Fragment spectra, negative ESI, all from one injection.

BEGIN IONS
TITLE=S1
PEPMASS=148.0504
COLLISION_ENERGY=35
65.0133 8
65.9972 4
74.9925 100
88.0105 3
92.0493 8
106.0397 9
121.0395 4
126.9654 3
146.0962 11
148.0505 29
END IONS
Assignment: Low-mass fragments fit 106.0397 C5H4N3-, 92.0493 C6H6N-. Retention 779 s.

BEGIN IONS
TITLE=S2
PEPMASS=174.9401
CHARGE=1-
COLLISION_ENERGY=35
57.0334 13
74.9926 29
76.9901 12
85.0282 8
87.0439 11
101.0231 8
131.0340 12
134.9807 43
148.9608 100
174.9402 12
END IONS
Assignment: No confident match or formula. The spectrum may be mixed. Retention 790 s.

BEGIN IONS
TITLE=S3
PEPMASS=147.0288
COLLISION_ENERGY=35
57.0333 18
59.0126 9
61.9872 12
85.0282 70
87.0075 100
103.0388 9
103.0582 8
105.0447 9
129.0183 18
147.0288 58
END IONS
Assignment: Losses from the precursor: H2O to 129.0183, C2H4O2 to 87.0075. Low-mass fragments fit 129.0183 C5H5O4-, 103.0388 C4H7O3-, 87.0075 C3H3O3-, 85.0282 C4H5O2-. Retention 794 s.

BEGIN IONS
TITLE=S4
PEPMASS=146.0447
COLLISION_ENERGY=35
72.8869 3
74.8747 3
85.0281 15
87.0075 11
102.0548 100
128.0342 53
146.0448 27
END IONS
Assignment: Losses from the precursor: H2O to 128.0342, CO2 to 102.0548. Low-mass fragments fit 128.0342 C5H6NO3-, 102.0548 C4H8NO2-, 87.0075 C3H3O3-, 85.0281 C4H5O2-. Retention 796 s.

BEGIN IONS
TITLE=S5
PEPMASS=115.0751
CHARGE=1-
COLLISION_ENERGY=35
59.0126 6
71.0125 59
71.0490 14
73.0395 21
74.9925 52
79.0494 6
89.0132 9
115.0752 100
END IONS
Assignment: Low-mass fragments fit 73.0395 C2H5N2O-, 71.0490 C4H7O-. The spectrum may be mixed. Retention 810 s.

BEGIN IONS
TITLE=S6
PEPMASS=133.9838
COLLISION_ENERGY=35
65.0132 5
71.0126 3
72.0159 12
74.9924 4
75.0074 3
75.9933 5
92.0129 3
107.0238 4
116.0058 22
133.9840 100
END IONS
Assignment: No confident match or formula. Retention 817 s.

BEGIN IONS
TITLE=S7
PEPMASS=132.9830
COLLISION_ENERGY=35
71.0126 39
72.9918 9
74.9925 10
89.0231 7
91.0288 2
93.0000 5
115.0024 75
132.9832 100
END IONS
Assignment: No confident match or formula. The spectrum may be mixed. Retention 823 s.

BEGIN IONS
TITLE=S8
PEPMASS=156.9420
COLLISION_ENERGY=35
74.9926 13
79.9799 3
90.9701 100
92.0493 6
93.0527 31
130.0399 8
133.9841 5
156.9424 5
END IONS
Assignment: No annotation. The spectrum may be mixed. Retention 843 s.

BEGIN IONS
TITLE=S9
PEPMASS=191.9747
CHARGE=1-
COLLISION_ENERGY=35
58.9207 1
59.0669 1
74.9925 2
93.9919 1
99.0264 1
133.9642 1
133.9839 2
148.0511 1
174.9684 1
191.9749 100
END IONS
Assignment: Reads as inorganic or metal-containing ion. This scan alone may not settle the call. Retention 849 s.

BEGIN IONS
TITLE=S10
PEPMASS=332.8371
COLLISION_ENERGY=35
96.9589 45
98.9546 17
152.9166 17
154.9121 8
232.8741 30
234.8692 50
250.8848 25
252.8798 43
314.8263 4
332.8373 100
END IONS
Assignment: Reads as inorganic or metal-containing ion. Retention 867 s.

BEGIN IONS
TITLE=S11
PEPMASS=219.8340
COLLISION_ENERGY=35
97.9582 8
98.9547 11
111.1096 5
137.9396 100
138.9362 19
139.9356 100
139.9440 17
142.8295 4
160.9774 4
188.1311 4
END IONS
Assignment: Reads as inorganic or metal-containing ion. Retention 869 s.

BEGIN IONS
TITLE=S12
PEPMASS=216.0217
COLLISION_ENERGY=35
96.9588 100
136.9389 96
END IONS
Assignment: Reads as inorganic or metal-containing ion. Retention 870 s.

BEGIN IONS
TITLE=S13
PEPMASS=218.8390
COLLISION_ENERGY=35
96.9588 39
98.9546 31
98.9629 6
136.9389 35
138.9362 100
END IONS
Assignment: Reads as inorganic or metal-containing ion. The spectrum may be mixed. Retention 871 s.

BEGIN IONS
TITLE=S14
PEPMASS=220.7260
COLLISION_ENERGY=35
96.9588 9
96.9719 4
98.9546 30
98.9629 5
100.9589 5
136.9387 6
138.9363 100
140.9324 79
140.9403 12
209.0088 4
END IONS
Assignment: Reads as inorganic or metal-containing ion. The spectrum may be mixed. Retention 872 s.

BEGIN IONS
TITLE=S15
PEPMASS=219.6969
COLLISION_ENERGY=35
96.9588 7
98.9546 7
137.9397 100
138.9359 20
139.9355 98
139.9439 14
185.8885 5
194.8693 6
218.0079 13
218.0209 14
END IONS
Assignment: Reads as inorganic or metal-containing ion. Retention 875 s.

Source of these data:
MS platform: Q Exactive
Study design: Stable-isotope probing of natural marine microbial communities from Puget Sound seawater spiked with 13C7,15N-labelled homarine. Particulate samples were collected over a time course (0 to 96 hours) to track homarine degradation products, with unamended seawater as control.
Setting: Puget Sound seawater, 8 m depth, summer
Latitude and longitude as deposited: 48.15 N, 123.01 W
Material: marine particulate matter on filter
Method: HILIC negative mode DDA
Dose: 90 nM
Time: 48 hours
Treatment: 13C7,15N-labelled homarine
Project: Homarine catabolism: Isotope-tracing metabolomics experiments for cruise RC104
